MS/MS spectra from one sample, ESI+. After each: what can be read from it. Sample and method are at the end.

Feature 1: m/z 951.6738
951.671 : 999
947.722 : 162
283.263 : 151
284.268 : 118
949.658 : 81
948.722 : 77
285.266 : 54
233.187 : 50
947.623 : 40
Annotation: Tentative composition C52H96NaO13+. This ion alone may not settle the call. RT 11.9 min.

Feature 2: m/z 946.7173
283.262 : 999 "C18H35O2+"
946.717 : 384 "precursor"
277.214 : 214
284.265 : 214
233.189 : 133 "C16H25O+"
234.195 : 60
133.085 : 49
Annotation: Tentatively CCCCCCCCCCCCCCCC(=O)OCCOCCOCCOCCOCCOCCOCCOCCOCCOCCOCCOc1ccc(CCCCCCCC)cc1 or a related isomer (C52H96O13, [M+NH4]+). Class: Benzene and substituted derivatives. RT 11.9 min.
Possible structures for C52H96O13 [M+NH4]+ (probability): 57% CCCCCCCCCCCCCCCC(=O)OCCOCCOCCOCCOCCOCCOCCOCCOCCOCCOCCOc1ccc(CCCCCCCC)cc1 | 43% not listed

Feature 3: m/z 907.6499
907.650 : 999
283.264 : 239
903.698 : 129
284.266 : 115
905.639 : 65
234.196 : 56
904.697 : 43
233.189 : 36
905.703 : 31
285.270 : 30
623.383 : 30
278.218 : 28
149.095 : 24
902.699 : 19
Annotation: Composition C50H92NaO12+; not identified further. This ion alone may not settle the call. RT 12.0 min.

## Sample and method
Species: Cyanobacteria
Instrument: maXis
Dataset: Cyanobacteria Plate 32 33 34
